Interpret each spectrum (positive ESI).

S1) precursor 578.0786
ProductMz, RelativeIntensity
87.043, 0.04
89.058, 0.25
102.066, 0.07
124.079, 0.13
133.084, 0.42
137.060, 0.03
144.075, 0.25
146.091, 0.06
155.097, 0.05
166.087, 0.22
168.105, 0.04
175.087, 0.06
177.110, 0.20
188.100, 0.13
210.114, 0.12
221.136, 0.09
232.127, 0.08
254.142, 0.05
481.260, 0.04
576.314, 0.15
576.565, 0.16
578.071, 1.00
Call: Low-mass fragments fit 89.058 C4H9O2+, 87.043 C4H7O2+. Commonly read as 89.058 (polyethylene glycol unit), though other structures fit. It comes off at 4.6 min.

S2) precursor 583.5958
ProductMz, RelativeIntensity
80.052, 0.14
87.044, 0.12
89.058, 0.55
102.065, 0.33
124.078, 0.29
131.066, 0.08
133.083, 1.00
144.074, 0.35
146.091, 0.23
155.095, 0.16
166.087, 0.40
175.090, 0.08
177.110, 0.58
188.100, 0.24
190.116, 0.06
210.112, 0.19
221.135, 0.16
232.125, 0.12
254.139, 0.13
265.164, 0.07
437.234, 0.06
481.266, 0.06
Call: Low-mass fragments fit 89.058 C4H9O2+, 87.044 C4H7O2+. Commonly read as 89.058 (polyethylene glycol unit), though other structures fit. It comes off at 4.6 min.

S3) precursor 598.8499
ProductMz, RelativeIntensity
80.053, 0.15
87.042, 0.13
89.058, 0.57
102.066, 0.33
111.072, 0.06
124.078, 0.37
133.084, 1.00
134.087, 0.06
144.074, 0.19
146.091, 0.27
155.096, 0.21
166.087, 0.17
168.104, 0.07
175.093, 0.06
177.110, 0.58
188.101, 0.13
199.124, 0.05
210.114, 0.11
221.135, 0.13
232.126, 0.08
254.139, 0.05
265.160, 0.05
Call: Low-mass fragments fit 89.058 C4H9O2+, 87.042 C4H7O2+. Commonly read as 89.058 (polyethylene glycol unit), though other structures fit. It comes off at 4.6 min.

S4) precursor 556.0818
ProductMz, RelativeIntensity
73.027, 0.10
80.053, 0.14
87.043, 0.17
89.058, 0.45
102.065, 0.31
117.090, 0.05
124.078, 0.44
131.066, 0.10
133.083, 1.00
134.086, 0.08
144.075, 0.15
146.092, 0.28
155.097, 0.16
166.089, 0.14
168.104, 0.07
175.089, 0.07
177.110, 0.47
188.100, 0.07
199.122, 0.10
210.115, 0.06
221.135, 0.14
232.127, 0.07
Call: Low-mass fragments fit 89.058 C4H9O2+, 87.043 C4H7O2+, 73.027 C3H5O2+. Commonly read as 89.058 (polyethylene glycol unit), though other structures fit. It comes off at 4.6 min.

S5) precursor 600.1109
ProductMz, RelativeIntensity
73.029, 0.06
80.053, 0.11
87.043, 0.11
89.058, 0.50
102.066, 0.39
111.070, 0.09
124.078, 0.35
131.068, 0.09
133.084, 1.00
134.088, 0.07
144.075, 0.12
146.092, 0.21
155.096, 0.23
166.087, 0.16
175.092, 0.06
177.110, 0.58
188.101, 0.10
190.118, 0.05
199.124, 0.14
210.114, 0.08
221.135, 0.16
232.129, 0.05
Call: Low-mass fragments fit 89.058 C4H9O2+, 87.043 C4H7O2+, 73.029 C3H5O2+. Commonly read as 89.058 (polyethylene glycol unit), though other structures fit. It comes off at 4.6 min.

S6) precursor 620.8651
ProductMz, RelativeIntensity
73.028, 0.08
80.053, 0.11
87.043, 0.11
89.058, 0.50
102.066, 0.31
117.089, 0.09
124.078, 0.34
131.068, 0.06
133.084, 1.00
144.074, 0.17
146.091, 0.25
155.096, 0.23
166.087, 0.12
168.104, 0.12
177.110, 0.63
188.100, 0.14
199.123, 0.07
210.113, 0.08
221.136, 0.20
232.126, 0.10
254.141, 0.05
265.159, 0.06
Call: Low-mass fragments fit 89.058 C4H9O2+, 87.043 C4H7O2+, 73.028 C3H5O2+. Commonly read as 89.058 (polyethylene glycol unit), though other structures fit. It comes off at 4.7 min.

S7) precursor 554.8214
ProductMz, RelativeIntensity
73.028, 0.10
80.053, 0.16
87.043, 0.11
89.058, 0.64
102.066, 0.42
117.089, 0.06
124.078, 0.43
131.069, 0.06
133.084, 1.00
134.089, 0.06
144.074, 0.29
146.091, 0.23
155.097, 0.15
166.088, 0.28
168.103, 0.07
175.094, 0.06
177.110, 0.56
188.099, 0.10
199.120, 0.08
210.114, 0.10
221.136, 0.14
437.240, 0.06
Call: Low-mass fragments fit 89.058 C4H9O2+, 87.043 C4H7O2+, 73.028 C3H5O2+. Commonly read as 89.058 (polyethylene glycol unit), though other structures fit. It comes off at 4.6 min.

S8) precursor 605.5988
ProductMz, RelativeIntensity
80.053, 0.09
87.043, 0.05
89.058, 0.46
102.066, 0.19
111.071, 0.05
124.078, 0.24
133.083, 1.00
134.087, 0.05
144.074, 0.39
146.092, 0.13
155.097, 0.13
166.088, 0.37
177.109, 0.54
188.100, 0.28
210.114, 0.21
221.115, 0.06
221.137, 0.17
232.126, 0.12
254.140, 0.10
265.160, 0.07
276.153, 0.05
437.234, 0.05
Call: Low-mass fragments fit 89.058 C4H9O2+, 87.043 C4H7O2+. Commonly read as 89.058 (polyethylene glycol unit), though other structures fit. It comes off at 4.6 min.

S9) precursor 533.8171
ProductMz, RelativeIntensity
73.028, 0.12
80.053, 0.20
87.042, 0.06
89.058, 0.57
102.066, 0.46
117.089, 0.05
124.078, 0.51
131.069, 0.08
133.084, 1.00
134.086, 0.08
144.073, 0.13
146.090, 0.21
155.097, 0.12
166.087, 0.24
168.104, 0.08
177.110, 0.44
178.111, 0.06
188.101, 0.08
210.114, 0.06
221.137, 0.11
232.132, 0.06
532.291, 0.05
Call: Low-mass fragments fit 89.058 C4H9O2+, 87.042 C4H7O2+, 73.028 C3H5O2+. Commonly read as 89.058 (polyethylene glycol unit), though other structures fit. It comes off at 4.6 min.

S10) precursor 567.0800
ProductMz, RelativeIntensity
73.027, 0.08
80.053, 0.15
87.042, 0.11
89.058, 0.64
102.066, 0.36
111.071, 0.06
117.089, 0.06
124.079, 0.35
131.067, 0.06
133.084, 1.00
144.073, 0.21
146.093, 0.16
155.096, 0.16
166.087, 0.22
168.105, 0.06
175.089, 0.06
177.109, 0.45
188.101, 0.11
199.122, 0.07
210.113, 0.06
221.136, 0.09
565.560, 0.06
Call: Low-mass fragments fit 89.058 C4H9O2+, 87.042 C4H7O2+, 73.027 C3H5O2+. Commonly read as 89.058 (polyethylene glycol unit), though other structures fit. It comes off at 4.6 min.

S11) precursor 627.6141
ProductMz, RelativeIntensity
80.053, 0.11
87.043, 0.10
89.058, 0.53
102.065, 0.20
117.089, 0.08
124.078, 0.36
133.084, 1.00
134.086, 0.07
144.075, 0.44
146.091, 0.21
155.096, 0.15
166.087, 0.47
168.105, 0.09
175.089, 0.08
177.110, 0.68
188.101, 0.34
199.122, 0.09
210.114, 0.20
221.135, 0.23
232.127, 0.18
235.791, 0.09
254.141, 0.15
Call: Low-mass fragments fit 89.058 C4H9O2+, 87.043 C4H7O2+. Commonly read as 89.058 (polyethylene glycol unit), though other structures fit. It comes off at 4.7 min.

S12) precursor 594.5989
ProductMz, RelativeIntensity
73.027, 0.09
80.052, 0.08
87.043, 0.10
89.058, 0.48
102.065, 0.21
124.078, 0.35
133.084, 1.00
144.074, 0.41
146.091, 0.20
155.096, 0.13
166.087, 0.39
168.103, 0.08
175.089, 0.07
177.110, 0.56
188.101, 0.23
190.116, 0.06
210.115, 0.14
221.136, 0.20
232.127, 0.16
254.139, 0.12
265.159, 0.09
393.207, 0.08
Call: Low-mass fragments fit 89.058 C4H9O2+, 87.043 C4H7O2+, 73.027 C3H5O2+. Commonly read as 89.058 (polyethylene glycol unit), though other structures fit. It comes off at 4.6 min.

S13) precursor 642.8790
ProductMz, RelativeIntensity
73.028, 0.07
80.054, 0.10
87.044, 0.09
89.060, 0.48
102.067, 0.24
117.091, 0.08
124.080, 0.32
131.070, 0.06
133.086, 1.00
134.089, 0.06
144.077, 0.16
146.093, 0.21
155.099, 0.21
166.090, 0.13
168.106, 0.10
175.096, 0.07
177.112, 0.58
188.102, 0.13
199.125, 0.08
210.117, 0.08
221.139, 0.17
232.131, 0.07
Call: Low-mass fragments fit 117.091 C6H13O2+, 89.060 C4H9O2+, 87.044 C4H7O2+, 73.028 C3H5O2+. Commonly read as 89.060 (polyethylene glycol unit), though other structures fit. It comes off at 4.7 min.

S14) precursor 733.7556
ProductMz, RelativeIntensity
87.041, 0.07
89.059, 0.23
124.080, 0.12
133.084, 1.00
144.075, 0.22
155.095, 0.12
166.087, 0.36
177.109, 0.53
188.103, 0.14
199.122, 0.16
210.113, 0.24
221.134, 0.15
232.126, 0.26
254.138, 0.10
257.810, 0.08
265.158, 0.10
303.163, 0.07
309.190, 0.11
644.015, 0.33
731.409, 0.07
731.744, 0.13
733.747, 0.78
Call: Low-mass fragments fit 89.059 C4H9O2+, 87.041 C4H7O2+. Commonly read as 89.059 (polyethylene glycol unit), though other structures fit. It comes off at 4.6 min.

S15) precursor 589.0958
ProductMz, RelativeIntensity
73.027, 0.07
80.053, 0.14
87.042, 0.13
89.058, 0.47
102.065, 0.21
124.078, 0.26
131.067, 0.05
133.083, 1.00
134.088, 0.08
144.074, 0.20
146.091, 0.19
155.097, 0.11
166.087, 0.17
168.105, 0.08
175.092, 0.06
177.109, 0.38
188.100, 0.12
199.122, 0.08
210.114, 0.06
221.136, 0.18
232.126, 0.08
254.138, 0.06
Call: Low-mass fragments fit 89.058 C4H9O2+, 87.042 C4H7O2+, 73.027 C3H5O2+. Commonly read as 89.058 (polyethylene glycol unit), though other structures fit. It comes off at 4.6 min.

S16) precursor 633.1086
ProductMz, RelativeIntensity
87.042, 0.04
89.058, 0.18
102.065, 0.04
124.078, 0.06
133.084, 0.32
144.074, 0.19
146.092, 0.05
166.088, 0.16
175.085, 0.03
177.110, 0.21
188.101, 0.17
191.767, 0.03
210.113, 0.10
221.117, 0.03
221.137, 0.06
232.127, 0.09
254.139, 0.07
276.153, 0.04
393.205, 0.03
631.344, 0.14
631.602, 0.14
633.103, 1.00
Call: Low-mass fragments fit 89.058 C4H9O2+, 87.042 C4H7O2+. Commonly read as 89.058 (polyethylene glycol unit), though other structures fit. It comes off at 4.6 min.

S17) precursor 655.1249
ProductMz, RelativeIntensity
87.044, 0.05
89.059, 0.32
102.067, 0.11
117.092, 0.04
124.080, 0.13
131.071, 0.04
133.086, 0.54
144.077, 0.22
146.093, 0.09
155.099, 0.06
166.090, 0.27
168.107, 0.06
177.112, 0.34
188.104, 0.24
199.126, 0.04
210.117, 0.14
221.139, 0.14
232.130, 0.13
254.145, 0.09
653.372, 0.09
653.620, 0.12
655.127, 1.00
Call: Low-mass fragments fit 117.092 C6H13O2+, 89.059 C4H9O2+, 87.044 C4H7O2+. Commonly read as 89.059 (polyethylene glycol unit), though other structures fit. It comes off at 4.7 min.

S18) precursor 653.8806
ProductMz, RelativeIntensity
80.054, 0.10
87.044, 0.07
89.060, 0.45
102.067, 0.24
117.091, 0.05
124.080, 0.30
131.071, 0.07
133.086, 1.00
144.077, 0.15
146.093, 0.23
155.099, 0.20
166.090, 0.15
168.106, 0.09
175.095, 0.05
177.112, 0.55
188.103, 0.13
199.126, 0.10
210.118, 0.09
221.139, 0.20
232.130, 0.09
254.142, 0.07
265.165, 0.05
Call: Low-mass fragments fit 89.060 C4H9O2+, 87.044 C4H7O2+. Commonly read as 89.060 (polyethylene glycol unit), though other structures fit. It comes off at 4.7 min.

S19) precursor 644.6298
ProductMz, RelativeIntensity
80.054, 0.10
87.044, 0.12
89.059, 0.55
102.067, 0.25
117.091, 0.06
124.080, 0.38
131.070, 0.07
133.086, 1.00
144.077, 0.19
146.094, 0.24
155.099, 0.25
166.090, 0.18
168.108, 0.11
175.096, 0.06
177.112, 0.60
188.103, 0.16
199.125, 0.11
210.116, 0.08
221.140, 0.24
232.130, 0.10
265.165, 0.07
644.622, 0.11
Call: Low-mass fragments fit 89.059 C4H9O2+, 87.044 C4H7O2+. Commonly read as 89.059 (polyethylene glycol unit), though other structures fit. It comes off at 4.7 min.

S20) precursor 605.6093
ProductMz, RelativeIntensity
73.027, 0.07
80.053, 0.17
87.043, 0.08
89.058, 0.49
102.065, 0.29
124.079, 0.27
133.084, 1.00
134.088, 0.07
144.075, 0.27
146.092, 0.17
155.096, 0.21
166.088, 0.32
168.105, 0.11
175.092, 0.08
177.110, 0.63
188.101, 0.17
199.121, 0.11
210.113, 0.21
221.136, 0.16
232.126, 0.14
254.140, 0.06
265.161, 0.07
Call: Low-mass fragments fit 89.058 C4H9O2+, 87.043 C4H7O2+, 73.027 C3H5O2+. Commonly read as 89.058 (polyethylene glycol unit), though other structures fit. It comes off at 4.6 min.

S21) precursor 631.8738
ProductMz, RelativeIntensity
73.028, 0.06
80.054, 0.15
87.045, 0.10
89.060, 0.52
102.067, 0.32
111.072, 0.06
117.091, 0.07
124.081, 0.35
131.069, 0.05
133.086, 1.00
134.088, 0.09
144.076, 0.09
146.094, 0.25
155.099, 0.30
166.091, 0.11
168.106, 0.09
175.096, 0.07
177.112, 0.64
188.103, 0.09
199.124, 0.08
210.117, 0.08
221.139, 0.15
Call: Low-mass fragments fit 89.060 C4H9O2+, 87.045 C4H7O2+, 73.028 C3H5O2+. Commonly read as 89.060 (polyethylene glycol unit), though other structures fit. It comes off at 4.7 min.

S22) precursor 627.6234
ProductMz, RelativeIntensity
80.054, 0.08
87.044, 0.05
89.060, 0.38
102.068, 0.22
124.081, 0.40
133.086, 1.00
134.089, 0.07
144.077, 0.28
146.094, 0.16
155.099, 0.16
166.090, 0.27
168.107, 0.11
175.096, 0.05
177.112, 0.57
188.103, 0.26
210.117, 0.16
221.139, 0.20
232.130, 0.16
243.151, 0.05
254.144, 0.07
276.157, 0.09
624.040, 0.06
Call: Low-mass fragments fit 89.060 C4H9O2+, 87.044 C4H7O2+. Commonly read as 89.060 (polyethylene glycol unit), though other structures fit. It comes off at 4.7 min.

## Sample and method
Species: Homo sapiens
Instrument: maXis
Sample: material: feces; clinical group: ulcerative colitis
Title: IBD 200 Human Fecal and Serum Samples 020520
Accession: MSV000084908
